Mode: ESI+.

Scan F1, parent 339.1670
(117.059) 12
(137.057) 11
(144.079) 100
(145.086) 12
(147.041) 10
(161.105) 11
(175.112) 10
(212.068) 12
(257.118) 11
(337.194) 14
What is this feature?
No confident formula. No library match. tR 4.5 min.

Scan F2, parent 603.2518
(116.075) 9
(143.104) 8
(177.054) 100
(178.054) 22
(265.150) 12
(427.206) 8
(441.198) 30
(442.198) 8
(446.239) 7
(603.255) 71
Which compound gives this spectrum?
Likely formula C30H38N2O11 ([M+H]+, ion C30H39N2O11+). A better scan would help confirm this. tR 3.1 min.
Annotated peaks: 177.054 = C10H9O3+ | 441.198 = C24H29N2O6+ | 442.198 = C28H28NO4+ | 603.255 = precursor
Structure candidates for C30H38N2O11 [M+H]+, most likely first: COc1cc(C=CC(=O)NCCCCNC(=O)C=Cc2ccc(OC3OC(CO)C(O)C(O)C3O)c(OC)c2)ccc1O (in silico): 13% | none of these: 87%

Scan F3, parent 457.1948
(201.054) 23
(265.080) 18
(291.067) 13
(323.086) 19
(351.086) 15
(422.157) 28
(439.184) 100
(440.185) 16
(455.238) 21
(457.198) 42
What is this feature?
Neutral losses: H2O to 439.184, H2O + NH3 to 422.157. Tentative formulas, best first: C22H30N2NaO7+ 0.22. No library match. tR 2.4 min.

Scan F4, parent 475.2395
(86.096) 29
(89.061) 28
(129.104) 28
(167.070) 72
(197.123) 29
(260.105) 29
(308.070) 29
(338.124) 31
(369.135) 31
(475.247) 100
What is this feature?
By mass alone: 89.061 C4H9O2+, 86.096 C5H12N+. No confident formula. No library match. tR 2.6 min.

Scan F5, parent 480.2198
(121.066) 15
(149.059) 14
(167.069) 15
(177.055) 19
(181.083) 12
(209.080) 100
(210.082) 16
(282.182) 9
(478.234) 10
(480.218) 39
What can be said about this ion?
Likely formula C24H30O9 ([M+NH4]+, ion C24H34NO9+). A better scan would help confirm this. tR 2.7 min.
Annotated peaks: 121.066 = C8H9O+ | 149.059 = C9H9O2+ | 167.069 = C9H11O3+ | 177.055 = C10H9O3+ | 181.083 = C10H13O3+ | 209.080 = C11H13O4+ | 282.182 = C19H24NO+ | 480.218 = precursor

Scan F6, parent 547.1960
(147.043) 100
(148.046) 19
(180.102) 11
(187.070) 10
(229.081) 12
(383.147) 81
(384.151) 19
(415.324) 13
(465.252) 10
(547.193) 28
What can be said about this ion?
Composition C31H31O9+; not identified further. A better scan would help confirm this. tR 5.7 min.
Annotated peaks: 147.043 = C9H7O2+ | 383.147 = C22H23O6+ | 547.193 = precursor

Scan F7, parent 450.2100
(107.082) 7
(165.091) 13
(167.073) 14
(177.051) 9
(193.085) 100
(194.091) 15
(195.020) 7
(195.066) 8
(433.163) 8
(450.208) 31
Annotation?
Best ion formula, uncertain: C23H32NO8+. tR 3.6 min.
Annotated peaks: 165.091 = C10H13O2+ | 193.085 = C11H13O3+ | 450.208 = precursor

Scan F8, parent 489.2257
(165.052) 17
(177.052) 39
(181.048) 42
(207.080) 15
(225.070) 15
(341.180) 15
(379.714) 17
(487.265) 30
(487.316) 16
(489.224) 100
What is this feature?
No confident formula. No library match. tR 2.6 min.

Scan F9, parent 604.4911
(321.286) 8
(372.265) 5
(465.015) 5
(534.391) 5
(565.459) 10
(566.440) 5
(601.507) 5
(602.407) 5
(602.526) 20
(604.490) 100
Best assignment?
No confident formula. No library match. tR 14.2 min.

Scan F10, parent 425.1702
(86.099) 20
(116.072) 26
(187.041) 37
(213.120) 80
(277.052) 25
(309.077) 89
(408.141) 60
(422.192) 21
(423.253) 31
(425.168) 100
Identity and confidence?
Neutral losses: NH3 to 408.141. Tentative formulas, best first: C23H25N2O6+ 0.28. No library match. tR 2.4 min.

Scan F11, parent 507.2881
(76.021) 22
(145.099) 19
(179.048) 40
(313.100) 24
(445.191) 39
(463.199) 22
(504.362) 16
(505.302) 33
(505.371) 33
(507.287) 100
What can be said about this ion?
No confident formula. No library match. tR 7.0 min.

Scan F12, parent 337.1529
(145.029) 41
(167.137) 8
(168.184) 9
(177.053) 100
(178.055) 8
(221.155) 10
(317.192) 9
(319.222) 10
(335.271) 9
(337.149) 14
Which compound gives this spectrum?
Likely formula C20H20N2O3 ([M+H]+, ion C20H21N2O3+). tR 4.8 min.
Annotated peaks: 145.029 = C9H5O2+ | 177.053 = C10H9O3+ | 337.149 = precursor
Structure candidates for C20H20N2O3 [M+H]+, most likely first: COc1cc(C=CC(=O)NCCc2c[nH]c3ccccc23)ccc1O: 48% | COc1ccc(C=CC(=O)NCCc2c[nH]c3ccccc23)cc1O: 9% | none of these: 43%

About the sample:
Sample origin: Mus musculus
MS platform: maXis
Health: FVB, NASH driven HCC
Time: 5 months
Method: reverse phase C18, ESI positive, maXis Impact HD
Treatment: high-fat diet
Extract: ethanol-water (9:1)
Antibiotics: none
Strain: C57Bl/6
Material: feces
Project: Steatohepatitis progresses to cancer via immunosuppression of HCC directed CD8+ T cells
